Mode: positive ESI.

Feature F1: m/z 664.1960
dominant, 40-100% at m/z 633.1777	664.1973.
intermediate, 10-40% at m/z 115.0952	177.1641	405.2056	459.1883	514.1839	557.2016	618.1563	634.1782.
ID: Losses from the precursor: C2H6O to 618.1563. No formula scored well. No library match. Retention time: 314 s.

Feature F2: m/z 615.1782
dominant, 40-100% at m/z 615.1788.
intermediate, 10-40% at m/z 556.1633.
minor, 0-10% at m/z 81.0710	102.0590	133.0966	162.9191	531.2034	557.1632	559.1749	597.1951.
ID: Fragments with one fitting formula: 133.0966 C5H13N2O2+. No formula scored well. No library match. Retention time: 338 s.

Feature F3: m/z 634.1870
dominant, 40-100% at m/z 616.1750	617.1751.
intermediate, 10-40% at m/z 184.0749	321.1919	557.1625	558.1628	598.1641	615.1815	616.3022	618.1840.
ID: Losses from the precursor: H2O to 616.1750, 2 H2O to 598.1641. No formula scored well. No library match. Retention time: 376 s.

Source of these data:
Organism or sample type: Mus musculus
Acquired on: maXis
Study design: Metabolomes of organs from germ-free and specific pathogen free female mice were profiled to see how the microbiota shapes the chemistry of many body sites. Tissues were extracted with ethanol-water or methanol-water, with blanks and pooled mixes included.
This injection: method: extraction methanol-water (1:1); C18 positive ESI; extract: methanol-water (1:1); sex: female; health: healthy; genotype: germ free
Study: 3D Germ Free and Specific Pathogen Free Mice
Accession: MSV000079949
